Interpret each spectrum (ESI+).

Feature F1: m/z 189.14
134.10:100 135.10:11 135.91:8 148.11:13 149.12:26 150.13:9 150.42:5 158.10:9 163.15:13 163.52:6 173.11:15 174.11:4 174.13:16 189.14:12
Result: Ion C12H17N2+, likely [M+H]+ of C12H16N2; structure open. This scan alone may not settle the call. Confidence 0.82. Eluted at 11.6 min.
Possible structures for C12H16N2 [M+H]+ (probability): 2-(N,2,4,6-tetramethylanilino)acetonitrile, Cc1cc(C)c(N(C)CC#N)c(C)c1, p=0.27; other, p=0.73

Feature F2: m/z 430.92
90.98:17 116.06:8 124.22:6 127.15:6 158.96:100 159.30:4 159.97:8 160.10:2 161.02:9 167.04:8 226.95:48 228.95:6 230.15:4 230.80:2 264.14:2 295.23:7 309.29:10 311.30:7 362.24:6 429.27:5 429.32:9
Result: Likely inorganic or metal-containing ion. This scan alone may not settle the call. Confidence 0.73. Eluted at 11.8 min.

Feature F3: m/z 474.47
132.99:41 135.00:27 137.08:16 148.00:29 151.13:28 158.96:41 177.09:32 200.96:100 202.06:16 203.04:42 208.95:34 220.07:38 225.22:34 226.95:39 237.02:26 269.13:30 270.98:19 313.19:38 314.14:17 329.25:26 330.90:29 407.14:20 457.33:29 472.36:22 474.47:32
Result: Ion formula probably C30H61NNaO+. Another ion of the same compound would help confirm this. Eluted at 12.0 min.

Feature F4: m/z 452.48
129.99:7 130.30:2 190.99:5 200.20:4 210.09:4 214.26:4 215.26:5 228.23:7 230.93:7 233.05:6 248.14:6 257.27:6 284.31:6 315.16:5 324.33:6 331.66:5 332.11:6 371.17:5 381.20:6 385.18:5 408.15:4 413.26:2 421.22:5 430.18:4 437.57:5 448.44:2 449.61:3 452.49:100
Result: Ion formula probably C30H62NO+. This scan alone may not settle the call. Eluted at 12.0 min.

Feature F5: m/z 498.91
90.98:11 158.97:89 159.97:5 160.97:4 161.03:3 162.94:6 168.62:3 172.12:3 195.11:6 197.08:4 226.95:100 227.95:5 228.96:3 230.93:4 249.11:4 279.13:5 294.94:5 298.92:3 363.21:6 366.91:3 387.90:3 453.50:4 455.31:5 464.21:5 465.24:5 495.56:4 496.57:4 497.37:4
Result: Likely inorganic or metal-containing ion. This scan alone may not settle the call. Confidence 0.57. Eluted at 12.0 min.

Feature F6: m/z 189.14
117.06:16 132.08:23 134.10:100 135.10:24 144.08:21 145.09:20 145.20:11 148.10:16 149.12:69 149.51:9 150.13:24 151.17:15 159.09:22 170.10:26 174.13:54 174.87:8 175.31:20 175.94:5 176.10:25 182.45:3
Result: The ion is C12H17N2+. This scan alone may not settle the call. Eluted at 12.1 min.

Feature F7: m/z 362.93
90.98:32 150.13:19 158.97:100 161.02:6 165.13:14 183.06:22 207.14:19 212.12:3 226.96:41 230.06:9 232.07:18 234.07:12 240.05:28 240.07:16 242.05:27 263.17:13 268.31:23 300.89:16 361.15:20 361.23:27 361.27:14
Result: Likely inorganic or metal-containing ion. This scan alone may not settle the call. Confidence 0.72. Eluted at 12.1 min.

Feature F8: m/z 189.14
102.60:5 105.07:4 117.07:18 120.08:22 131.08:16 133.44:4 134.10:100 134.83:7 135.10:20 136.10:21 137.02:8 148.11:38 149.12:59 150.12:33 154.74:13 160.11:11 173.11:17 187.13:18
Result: Ion formula probably C12H17N2+. This scan alone may not settle the call. Confidence 0.89. Eluted at 12.1 min.

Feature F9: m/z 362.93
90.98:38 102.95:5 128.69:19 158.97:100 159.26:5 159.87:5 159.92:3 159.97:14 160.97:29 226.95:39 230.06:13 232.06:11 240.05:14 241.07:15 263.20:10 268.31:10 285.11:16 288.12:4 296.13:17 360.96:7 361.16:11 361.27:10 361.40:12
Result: Likely inorganic or metal-containing ion. This scan alone may not settle the call. Confidence 0.63. Eluted at 12.2 min.

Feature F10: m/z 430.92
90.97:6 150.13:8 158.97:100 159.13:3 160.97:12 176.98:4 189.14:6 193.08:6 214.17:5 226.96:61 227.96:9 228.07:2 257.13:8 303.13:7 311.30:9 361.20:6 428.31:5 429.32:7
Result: Likely inorganic or metal-containing ion. This scan alone may not settle the call. Confidence 0.66. Eluted at 12.3 min.

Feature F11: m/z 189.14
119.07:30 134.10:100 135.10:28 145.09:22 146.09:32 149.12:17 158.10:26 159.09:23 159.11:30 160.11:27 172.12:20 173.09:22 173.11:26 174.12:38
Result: The ion is C12H17N2+. This scan alone may not settle the call. Eluted at 12.4 min.

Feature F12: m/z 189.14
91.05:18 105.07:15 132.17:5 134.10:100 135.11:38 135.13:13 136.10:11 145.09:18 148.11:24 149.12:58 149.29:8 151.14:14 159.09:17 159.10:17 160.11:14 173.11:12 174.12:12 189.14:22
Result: The ion is C12H17N2+. This scan alone may not settle the call. Confidence 0.95. Eluted at 12.4 min.

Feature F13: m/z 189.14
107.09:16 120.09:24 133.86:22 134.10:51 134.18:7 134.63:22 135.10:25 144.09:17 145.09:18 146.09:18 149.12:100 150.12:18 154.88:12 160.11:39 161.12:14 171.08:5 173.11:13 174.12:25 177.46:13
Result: The ion is C12H17N2+. This scan alone may not settle the call. Eluted at 12.5 min.

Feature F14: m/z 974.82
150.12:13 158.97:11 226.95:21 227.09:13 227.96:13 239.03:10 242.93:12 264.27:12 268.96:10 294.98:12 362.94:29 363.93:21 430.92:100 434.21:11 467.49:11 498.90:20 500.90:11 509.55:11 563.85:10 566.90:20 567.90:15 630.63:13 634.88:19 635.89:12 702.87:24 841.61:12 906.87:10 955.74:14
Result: Ion formula probably C63H108NO6+. This scan alone may not settle the call. Eluted at 12.6 min.

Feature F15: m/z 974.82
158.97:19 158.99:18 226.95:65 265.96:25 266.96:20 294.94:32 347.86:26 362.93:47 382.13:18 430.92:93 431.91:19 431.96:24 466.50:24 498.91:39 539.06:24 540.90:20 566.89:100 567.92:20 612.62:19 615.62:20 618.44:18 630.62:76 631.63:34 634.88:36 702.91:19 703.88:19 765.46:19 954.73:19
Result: Ion formula probably C63H108NO6+. This scan alone may not settle the call. Eluted at 12.6 min.

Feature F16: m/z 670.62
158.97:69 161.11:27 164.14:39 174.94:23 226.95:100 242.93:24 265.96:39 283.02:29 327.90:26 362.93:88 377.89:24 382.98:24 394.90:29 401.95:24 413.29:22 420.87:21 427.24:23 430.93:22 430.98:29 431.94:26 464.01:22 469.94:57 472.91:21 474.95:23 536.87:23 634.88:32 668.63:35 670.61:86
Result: The ion is C42H81NNaO3+. Another ion of the same compound would help confirm this. Eluted at 12.6 min.

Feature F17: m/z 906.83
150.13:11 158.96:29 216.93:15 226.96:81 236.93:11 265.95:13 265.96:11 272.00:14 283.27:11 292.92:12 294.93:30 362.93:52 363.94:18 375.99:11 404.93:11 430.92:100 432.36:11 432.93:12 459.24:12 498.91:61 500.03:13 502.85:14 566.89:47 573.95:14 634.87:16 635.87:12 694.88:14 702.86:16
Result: Likely salt cluster ion: C13H13O26Na14+. This scan alone may not settle the call. Confidence 0.88. Eluted at 12.7 min.

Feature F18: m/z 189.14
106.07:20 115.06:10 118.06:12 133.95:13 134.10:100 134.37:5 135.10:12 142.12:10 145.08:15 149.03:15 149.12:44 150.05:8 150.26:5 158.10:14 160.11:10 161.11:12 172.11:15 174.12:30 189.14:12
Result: The ion is C12H17N2+. This scan alone may not settle the call. Eluted at 12.7 min.

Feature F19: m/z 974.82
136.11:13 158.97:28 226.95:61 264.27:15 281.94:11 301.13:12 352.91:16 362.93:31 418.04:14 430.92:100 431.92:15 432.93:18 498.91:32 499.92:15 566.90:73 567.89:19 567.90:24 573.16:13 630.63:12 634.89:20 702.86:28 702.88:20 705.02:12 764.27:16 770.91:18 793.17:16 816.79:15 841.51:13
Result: Ion formula probably C63H108NO6+. This scan alone may not settle the call. Eluted at 12.8 min.

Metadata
Organism or sample type: Homo sapiens
Acquired on: maXis
Preparation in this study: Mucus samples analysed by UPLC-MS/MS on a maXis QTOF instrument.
Material: sinus mucus
Title: CF sinusitis samples
Keywords: cystic fibrosis, sinusitis, sputum
MassIVE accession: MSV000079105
